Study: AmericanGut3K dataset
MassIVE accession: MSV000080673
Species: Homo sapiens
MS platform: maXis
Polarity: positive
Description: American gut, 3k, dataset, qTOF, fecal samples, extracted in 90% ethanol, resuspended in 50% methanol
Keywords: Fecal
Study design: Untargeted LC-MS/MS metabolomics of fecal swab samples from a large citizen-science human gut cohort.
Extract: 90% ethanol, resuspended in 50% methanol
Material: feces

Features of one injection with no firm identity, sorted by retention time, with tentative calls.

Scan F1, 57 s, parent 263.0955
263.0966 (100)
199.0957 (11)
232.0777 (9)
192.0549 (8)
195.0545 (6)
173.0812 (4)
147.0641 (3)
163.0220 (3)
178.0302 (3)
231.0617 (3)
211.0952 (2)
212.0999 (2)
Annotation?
Ion formula C12H15N4OS+; adduct and structure open. A better scan would help confirm this.

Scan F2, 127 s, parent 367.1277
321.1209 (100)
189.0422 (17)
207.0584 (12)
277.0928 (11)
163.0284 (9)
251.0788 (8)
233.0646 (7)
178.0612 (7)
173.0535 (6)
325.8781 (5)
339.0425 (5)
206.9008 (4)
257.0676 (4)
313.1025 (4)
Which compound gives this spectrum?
Ion formula probably C20H19N2O5+. A better scan would help confirm this. Confidence 0.90.
Fragment ions: m/z 189.0422 C10H7NO3+•; m/z 277.0928 C14H15NO5+•; m/z 321.1209 C19H17N2O3+ (CH2O2 lost)

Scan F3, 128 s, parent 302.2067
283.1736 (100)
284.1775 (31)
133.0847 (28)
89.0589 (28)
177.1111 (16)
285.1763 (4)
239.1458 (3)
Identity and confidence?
Reads as magnesium adduct ion (MgC16H31O2Na+). Confidence 0.53.

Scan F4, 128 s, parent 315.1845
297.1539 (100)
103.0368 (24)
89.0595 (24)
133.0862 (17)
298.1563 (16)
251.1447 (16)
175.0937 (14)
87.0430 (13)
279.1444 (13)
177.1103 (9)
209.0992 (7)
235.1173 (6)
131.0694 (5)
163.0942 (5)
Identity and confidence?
Reads as magnesium adduct ion (MgC15H31O3S+). Confidence 0.50.

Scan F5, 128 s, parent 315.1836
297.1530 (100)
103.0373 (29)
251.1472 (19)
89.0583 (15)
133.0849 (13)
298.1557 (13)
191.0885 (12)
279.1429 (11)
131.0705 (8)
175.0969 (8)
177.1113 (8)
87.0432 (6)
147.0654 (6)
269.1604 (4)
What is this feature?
Reads as magnesium adduct ion (MgC15H31O3S+). Confidence 0.50.

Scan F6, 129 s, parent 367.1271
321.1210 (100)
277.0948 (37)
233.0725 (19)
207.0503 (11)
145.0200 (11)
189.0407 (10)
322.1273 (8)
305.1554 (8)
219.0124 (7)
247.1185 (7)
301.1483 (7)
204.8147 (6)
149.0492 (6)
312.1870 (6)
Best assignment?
Likely formula C20H18N2O5 ([M+H]+, ion C20H19N2O5+). A better scan would help confirm this. Confidence 0.74.
Fragment ions: m/z 189.0407 C10H7NO3+•; m/z 277.0948 C17H13N2O2+ (C3H6O3 lost); m/z 321.1210 C19H17N2O3+ (CH2O2 lost)

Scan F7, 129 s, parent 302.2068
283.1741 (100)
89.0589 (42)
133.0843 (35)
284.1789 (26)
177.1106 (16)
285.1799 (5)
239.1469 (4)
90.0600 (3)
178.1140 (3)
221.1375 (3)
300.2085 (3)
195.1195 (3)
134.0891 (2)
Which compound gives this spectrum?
Reads as magnesium adduct ion (MgC16H31O2Na+). Confidence 0.53.

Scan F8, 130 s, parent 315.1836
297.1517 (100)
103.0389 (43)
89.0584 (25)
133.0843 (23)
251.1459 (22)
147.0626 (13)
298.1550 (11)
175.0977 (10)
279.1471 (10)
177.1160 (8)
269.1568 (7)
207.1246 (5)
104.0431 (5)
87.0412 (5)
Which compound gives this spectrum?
Reads as magnesium adduct ion (MgC15H31O3S+). Confidence 0.50.

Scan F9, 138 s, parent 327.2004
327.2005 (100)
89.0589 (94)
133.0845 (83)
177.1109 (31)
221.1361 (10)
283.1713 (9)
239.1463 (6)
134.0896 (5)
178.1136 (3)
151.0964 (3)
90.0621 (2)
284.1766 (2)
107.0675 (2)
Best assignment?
Likely heptaethylene glycol, OCCOCCOCCOCCOCCOCCOCCO (C14H30O8, [M+H]+). A better scan would help confirm this. Confidence 0.73.
Fragment ions: m/z 89.0589 C4H9O2+ (*CCOCCO); m/z 177.1109 C8H17O4+ (*CCOCCOCCOCCO); m/z 327.2005 precursor
Chance of each structure for C14H30O8 [M+H]+: heptaethylene glycol, OCCOCCOCCOCCOCCOCCOCCO 73%; not listed 27%

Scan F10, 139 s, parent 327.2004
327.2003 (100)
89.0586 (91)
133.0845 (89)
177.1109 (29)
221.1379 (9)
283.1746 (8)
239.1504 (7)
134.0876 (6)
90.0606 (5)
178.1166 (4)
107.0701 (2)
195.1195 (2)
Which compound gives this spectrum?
Best structure, with high confidence: heptaethylene glycol, OCCOCCOCCOCCOCCOCCOCCO (C14H30O8, [M+H]+). A better scan would help confirm this. Confidence 0.92.
Fragment ions: m/z 89.0586 C4H9O2+ (*CCOCCO); m/z 177.1109 C8H17O4+ (*CCOCCOCCOCCO); m/z 221.1379 C10H21O5+ (*CCOCCOCCOCCOCCO); m/z 283.1746 C12H27O7+ (C2H4O lost); m/z 327.2003 precursor
Chance of each structure for C14H30O8 [M+H]+: heptaethylene glycol, OCCOCCOCCOCCOCCOCCOCCO 92%; not listed 8%

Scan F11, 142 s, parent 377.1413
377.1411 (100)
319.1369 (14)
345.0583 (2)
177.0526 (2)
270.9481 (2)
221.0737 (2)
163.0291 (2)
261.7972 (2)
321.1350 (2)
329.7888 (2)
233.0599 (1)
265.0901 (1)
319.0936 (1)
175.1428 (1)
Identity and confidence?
Ion formula probably C14H26NaO10+. A better scan would help confirm this. Confidence 0.82.

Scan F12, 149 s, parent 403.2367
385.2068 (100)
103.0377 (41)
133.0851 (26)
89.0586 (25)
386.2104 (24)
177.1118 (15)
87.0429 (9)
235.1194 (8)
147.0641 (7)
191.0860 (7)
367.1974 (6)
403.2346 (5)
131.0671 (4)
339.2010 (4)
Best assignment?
Reads as magnesium adduct ion (MgC14H36N4O6Na+). Confidence 0.73.

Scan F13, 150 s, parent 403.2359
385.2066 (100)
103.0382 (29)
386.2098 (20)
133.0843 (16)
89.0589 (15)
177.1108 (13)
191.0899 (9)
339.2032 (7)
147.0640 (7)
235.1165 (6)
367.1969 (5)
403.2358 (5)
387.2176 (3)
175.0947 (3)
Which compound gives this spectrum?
Reads as magnesium adduct ion (MgC14H36N4O6Na+). Confidence 0.73.

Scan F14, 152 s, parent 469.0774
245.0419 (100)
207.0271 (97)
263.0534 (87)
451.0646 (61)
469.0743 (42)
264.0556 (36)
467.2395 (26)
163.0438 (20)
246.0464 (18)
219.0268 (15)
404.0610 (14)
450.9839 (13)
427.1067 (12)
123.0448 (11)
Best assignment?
Mass differences fit H2O to 451.0646. Small ions: 123.0448 C7H7O2+.

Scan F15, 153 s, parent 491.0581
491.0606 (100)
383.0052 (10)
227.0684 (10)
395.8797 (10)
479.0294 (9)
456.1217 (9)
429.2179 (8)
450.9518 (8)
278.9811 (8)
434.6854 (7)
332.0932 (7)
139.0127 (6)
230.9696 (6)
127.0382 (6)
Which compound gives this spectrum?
Ion formula C23H16NaO11+; adduct and structure open. This ion alone may not settle the call.
